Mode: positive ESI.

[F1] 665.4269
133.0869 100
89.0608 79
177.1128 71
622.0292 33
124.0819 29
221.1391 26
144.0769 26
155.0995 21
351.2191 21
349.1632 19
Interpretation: By mass alone: 144.0769 C5H10N3O2+, 133.0869 C6H13O3+, 89.0608 C4H9O2+. RT = 250 s

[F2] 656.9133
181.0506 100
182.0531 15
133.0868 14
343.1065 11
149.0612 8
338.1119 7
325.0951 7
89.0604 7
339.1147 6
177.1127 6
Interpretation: By mass alone: 133.0868 C6H13O3+, 89.0604 C4H9O2+. RT = 251 s

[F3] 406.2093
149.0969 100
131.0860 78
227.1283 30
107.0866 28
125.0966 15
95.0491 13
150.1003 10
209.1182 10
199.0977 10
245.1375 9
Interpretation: Likely formula C18H28O9 ([M+NH4]+, ion C18H32NO9+). RT = 264 s

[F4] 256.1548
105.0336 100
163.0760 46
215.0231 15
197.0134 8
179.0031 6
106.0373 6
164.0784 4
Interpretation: Likely formula C13H18O4 ([M+NH4]+, ion C13H22NO4+). RT = 280 s

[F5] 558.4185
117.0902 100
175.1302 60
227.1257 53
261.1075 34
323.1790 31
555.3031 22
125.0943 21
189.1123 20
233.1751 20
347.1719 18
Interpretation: Not annotated. RT = 317 s

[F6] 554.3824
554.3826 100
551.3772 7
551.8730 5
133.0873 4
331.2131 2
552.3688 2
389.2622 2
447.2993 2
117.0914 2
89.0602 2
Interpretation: By mass alone: 133.0873 C6H13O3+, 89.0602 C4H9O2+. RT = 477 s

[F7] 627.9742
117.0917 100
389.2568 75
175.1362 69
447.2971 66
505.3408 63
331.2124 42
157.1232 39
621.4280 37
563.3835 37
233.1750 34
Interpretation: By mass alone: 157.1232 C9H17O2+. RT = 517 s

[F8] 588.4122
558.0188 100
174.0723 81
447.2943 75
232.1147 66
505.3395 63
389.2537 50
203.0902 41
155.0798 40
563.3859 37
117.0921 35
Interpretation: By mass alone: 117.0921 C6H13O2+. RT = 619 s

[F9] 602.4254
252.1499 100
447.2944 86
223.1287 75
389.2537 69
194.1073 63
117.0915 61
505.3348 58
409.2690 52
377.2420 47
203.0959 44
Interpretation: Unassigned. RT = 627 s

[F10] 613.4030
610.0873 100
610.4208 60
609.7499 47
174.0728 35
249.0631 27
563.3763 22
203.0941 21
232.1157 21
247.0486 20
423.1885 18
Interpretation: No confident match or formula. RT = 628 s

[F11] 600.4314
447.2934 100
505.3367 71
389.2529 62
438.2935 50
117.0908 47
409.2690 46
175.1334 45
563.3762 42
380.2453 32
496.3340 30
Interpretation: No annotation. RT = 629 s

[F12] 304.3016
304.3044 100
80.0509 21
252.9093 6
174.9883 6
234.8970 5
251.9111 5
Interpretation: By mass alone: 80.0509 C5H6N+. Candidate ion formulas, none certain: C21H38N+ (score 0.33, explains 32%). RT = 637 s

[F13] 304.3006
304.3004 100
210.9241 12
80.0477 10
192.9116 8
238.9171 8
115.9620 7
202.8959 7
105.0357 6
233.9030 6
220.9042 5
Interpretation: Ion formula C21H38N+; adduct and structure open. This scan alone may not settle the call. RT = 720 s

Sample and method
Sample origin: Homo sapiens
MS platform: maXis
Preparation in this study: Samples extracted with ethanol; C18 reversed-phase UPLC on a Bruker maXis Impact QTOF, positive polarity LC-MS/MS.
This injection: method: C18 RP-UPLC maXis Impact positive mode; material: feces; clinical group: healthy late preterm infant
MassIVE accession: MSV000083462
